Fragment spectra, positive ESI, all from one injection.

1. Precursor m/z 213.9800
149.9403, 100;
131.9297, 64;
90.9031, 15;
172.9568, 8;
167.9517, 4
Likely inorganic or metal-containing ion. Retention 11.0 min.

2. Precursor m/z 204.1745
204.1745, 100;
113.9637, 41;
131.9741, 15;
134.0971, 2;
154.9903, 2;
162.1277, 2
Best ion formula, uncertain: C14H22N+. This spectrum alone may not be enough to confirm it. Retention 11.0 min.

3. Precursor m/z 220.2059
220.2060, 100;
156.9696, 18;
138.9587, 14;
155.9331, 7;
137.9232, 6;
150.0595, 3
Likely inorganic or metal-containing ion. Retention 11.1 min.

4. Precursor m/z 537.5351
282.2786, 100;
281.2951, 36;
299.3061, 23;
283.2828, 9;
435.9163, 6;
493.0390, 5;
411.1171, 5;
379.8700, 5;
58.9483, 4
[M+H]+ of C34H68N2O2; a weak lead is N-[2-(hexadecanoylamino)ethyl]hexadecanamide, CCCCCCCCCCCCCCCC(=O)NCCNC(=O)CCCCCCCCCCCCCCC or something close to it. Retention 11.1 min.
Chance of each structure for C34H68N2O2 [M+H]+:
- N-[2-(hexadecanoylamino)ethyl]hexadecanamide, CCCCCCCCCCCCCCCC(=O)NCCNC(=O)CCCCCCCCCCCCCCC 0.39
- something else 0.61
Annotated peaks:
- 281.2951 = C18H37N2+
- 282.2786 = C18H36NO+
- 299.3061 = C18H39N2O+

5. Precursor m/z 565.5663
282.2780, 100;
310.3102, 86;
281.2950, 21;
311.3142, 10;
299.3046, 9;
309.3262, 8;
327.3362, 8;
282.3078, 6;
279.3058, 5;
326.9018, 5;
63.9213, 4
[M+H]+ of C36H72N2O2; a weak lead is N-[2-(hexadecanoylamino)ethyl]octadecanamide, CCCCCCCCCCCCCCCCCC(=O)NCCNC(=O)CCCCCCCCCCCCCCC or something close to it. Retention 11.1 min.
Chance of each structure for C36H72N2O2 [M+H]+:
- N-[2-(hexadecanoylamino)ethyl]octadecanamide, CCCCCCCCCCCCCCCCCC(=O)NCCNC(=O)CCCCCCCCCCCCCCC 0.43
- something else 0.57
Annotated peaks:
- 281.2950 = C18H37N2+
- 282.2780 = C18H36NO+
- 299.3046 = C18H39N2O+
- 309.3262 = C20H41N2+
- 310.3102 = C20H40NO+
- 327.3362 = C20H43N2O+

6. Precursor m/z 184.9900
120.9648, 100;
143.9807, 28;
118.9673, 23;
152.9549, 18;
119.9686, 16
Likely inorganic or metal-containing ion. Retention 11.1 min.

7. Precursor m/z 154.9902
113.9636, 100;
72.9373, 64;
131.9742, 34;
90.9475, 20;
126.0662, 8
Likely inorganic or metal-containing ion. Retention 11.1 min.

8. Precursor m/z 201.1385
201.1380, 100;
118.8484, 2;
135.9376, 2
The ion is C13H17N2+. This scan alone may not settle the call. Retention 11.1 min.

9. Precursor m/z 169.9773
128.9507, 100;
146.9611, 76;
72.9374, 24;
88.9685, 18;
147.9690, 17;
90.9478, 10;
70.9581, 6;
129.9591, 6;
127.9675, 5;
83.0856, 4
Likely inorganic or metal-containing ion. Retention 11.2 min.

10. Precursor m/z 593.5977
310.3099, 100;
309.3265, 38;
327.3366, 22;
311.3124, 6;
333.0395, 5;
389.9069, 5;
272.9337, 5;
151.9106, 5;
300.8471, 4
[M+H]+ of C38H76N2O2; a weak lead is CCCCCCCCCCCCCCCCCC(=O)NCCNC(=O)CCCCCCCCCCCCCCCCC or something close to it. Retention 11.2 min.
Chance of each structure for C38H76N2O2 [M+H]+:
- CCCCCCCCCCCCCCCCCC(=O)NCCNC(=O)CCCCCCCCCCCCCCCCC 0.44
- something else 0.56
Annotated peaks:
- 309.3265 = C20H41N2+
- 310.3099 = C20H40NO+
- 327.3366 = C20H43N2O+

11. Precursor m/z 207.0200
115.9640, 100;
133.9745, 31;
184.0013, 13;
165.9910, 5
Likely inorganic or metal-containing ion. This scan alone may not settle the call. Retention 11.2 min.

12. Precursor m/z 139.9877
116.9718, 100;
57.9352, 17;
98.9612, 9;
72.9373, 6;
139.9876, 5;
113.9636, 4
Likely inorganic or metal-containing ion. Retention 11.2 min.

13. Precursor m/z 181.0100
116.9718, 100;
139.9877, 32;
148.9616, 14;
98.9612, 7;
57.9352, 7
Likely inorganic or metal-containing ion. Retention 11.2 min.

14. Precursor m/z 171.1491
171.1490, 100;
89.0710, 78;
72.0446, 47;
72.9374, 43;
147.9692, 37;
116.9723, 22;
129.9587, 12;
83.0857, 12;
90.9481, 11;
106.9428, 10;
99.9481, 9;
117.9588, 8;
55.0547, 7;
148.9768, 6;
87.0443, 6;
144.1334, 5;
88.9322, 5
Best ion formula, uncertain: C9H19N2O+. This spectrum alone may not be enough to confirm it. Retention 11.3 min.

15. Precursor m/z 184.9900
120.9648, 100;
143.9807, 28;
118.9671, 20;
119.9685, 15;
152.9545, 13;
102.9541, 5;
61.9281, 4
Likely inorganic or metal-containing ion. Retention 11.3 min.

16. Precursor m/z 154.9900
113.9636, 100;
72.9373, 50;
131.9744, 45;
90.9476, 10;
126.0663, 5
Likely inorganic or metal-containing ion. Retention 11.3 min.

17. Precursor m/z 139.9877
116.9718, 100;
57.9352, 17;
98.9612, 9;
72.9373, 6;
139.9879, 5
Likely inorganic or metal-containing ion. Retention 11.4 min.

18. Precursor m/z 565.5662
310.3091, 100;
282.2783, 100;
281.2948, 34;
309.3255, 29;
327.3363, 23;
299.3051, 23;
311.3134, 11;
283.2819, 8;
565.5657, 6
[M+H]+ of C36H72N2O2; a weak lead is N-[2-(hexadecanoylamino)ethyl]octadecanamide, CCCCCCCCCCCCCCCCCC(=O)NCCNC(=O)CCCCCCCCCCCCCCC or something close to it. Retention 11.4 min.
Chance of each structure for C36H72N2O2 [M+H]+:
- N-[2-(hexadecanoylamino)ethyl]octadecanamide, CCCCCCCCCCCCCCCCCC(=O)NCCNC(=O)CCCCCCCCCCCCCCC 0.43
- something else 0.57
Annotated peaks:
- 281.2948 = C18H37N2+
- 282.2783 = C18H36NO+
- 299.3051 = C18H39N2O+
- 309.3255 = C20H41N2+
- 310.3091 = C20H40NO+
- 327.3363 = C20H43N2O+
- 565.5657 = C36H73N2O2+ precursor

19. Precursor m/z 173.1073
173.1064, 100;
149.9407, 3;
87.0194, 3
Likely inorganic or metal-containing ion. This scan alone may not settle the call. Retention 11.5 min.

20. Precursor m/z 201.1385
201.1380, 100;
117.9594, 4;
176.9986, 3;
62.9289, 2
Best ion formula, uncertain: C13H17N2+. This scan alone may not settle the call. Retention 11.5 min.

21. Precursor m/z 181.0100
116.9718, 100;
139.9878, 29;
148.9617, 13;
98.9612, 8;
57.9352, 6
Likely inorganic or metal-containing ion. Retention 11.6 min.

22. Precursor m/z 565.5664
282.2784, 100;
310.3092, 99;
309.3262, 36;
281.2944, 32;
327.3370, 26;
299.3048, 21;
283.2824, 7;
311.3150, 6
[M+H]+ of C36H72N2O2; a weak lead is N-[2-(hexadecanoylamino)ethyl]octadecanamide, CCCCCCCCCCCCCCCCCC(=O)NCCNC(=O)CCCCCCCCCCCCCCC or something close to it. Retention 11.6 min.
Chance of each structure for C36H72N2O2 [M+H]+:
- N-[2-(hexadecanoylamino)ethyl]octadecanamide, CCCCCCCCCCCCCCCCCC(=O)NCCNC(=O)CCCCCCCCCCCCCCC 0.43
- something else 0.57
Annotated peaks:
- 281.2944 = C18H37N2+
- 282.2784 = C18H36NO+
- 299.3048 = C18H39N2O+
- 309.3262 = C20H41N2+
- 310.3092 = C20H40NO+
- 327.3370 = C20H43N2O+

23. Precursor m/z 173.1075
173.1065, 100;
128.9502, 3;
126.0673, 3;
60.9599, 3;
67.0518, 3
Best ion formula, uncertain: C11H13N2+. May be an in-source fragment. Retention 11.7 min.

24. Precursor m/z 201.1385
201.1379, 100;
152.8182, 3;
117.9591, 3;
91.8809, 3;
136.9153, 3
Best ion formula, uncertain: C13H17N2+. This scan alone may not settle the call. Retention 11.7 min.

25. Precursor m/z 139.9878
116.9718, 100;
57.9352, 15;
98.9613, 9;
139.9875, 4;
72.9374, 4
Likely inorganic or metal-containing ion. Retention 11.7 min.

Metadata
Instrument: Q Exactive
Run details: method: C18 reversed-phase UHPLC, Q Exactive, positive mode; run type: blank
Dataset: SEED - Rat Cecum
Keywords: SEED, CMI, rat, cecum
